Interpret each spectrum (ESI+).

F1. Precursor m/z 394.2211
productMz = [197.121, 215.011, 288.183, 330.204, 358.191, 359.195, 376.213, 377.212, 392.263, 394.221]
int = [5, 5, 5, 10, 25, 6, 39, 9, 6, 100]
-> Losses from the precursor: H2O to 376.213, CH2O2 + H2O to 330.204. No confident formula. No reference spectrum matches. tR 3.1 min.

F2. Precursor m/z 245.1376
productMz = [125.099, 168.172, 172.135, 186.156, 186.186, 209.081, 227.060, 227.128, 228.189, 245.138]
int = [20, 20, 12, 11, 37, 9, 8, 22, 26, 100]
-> Best ion formula, uncertain: C12H21O5+. This scan alone may not settle the call. tR 3.0 min.

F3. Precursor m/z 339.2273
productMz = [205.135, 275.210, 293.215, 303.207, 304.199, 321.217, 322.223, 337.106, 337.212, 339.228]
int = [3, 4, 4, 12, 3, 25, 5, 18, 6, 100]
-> Losses from the precursor: H2O to 321.217, 2 H2O to 303.207, CH2O2 + H2O to 275.210. No confident formula. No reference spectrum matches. tR 3.1 min.

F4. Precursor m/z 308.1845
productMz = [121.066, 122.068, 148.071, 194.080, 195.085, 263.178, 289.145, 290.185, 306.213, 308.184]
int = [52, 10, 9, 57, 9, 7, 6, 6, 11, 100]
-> C17H26NO4+; most likely C17H25NO4 as [M+H]+. No structure assigned. Estimated probability 0.70. tR 3.1 min.
Peaks:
- 121.066 = C8H9O+
- 194.080 = C10H12NO3+
- 308.184 = C17H26NO4+ (precursor)

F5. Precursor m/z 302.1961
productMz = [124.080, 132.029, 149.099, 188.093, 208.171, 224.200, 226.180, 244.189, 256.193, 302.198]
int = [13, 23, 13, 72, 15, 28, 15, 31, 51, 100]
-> Best ion formula, uncertain: C15H28NO5+. tR 3.0 min.

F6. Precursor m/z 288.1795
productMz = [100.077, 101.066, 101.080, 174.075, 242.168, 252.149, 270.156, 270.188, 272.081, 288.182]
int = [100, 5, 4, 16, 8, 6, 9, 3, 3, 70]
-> Best ion formula, uncertain: C14H26NO5+. This scan alone may not settle the call. Estimated probability 0.72. tR 3.0 min.
Peaks:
- 100.077 = C5H10NO+
- 174.075 = C7H12NO4+
- 288.182 = C14H26NO5+ (precursor)
Possible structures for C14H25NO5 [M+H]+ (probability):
- 0.13 O=C(O)CCCCCCCC(=O)NCCCCC(=O)O (in silico)
- 0.87 none of these

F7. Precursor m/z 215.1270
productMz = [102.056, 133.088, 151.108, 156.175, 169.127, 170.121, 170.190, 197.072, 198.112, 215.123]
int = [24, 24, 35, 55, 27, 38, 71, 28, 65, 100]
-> No confident formula. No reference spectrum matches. tR 3.1 min.

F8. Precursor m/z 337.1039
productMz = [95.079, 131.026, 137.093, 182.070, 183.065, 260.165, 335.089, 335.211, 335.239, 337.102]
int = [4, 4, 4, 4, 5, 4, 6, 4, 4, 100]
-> Best ion formula, uncertain: C18H18NaO5+. This ion alone may not settle the call. tR 3.0 min.

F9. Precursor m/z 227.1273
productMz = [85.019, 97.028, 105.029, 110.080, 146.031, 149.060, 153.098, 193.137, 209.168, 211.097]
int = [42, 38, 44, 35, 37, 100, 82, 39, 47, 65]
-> Best ion formula, uncertain: C12H19O4+. Much of the strong signal is not assigned to this ion. tR 3.0 min.

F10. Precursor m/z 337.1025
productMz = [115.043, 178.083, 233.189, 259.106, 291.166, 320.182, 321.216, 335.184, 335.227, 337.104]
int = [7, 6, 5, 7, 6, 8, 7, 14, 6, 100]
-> Best ion formula, uncertain: C18H18NaO5+. This ion alone may not settle the call. tR 3.1 min.

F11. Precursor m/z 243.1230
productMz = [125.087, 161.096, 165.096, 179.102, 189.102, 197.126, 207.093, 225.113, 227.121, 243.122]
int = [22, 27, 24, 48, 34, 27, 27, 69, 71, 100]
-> Best ion formula, uncertain: C12H19O5+. This scan alone may not settle the call. Much of the strong signal is not assigned to this ion. tR 3.0 min.

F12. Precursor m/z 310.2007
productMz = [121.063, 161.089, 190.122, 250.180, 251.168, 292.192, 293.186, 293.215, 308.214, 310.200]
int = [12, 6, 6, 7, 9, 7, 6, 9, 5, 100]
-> Best ion formula, uncertain: C17H28NO4+. This scan alone may not settle the call. tR 3.0 min.

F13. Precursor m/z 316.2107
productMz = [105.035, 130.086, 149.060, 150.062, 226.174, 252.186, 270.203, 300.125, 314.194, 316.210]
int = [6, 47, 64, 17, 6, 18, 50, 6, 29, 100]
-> Best ion formula, uncertain: C16H30NO5+. This scan alone may not settle the call. Estimated probability 0.67. tR 3.0 min.
Peaks:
- 105.035 = C7H5O+
- 130.086 = C6H12NO2+
- 149.060 = C9H9O2+
- 316.210 = C16H30NO5+ (precursor)

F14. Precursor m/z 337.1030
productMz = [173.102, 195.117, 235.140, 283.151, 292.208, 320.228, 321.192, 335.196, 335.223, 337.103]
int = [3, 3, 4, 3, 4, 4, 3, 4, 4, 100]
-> Best ion formula, uncertain: C18H18NaO5+. This scan alone may not settle the call. tR 3.1 min.

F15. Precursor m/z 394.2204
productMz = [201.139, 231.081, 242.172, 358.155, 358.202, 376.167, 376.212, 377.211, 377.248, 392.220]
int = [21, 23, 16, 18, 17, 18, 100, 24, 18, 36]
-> Losses from the precursor: H2O to 376.212, 2 H2O to 358.202. No confident formula. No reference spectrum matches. tR 3.0 min.

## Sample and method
Organism: Homo sapiens
MS platform: maXis
Study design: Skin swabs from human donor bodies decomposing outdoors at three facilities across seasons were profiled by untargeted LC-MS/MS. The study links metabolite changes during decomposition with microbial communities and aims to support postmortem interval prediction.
This injection: extract: 80% methanol; method: reverse phase C18, positive ESI, maXis II; treatment: decomposition of donor body outdoors; material: skin swab; clinical group: deceased
Title: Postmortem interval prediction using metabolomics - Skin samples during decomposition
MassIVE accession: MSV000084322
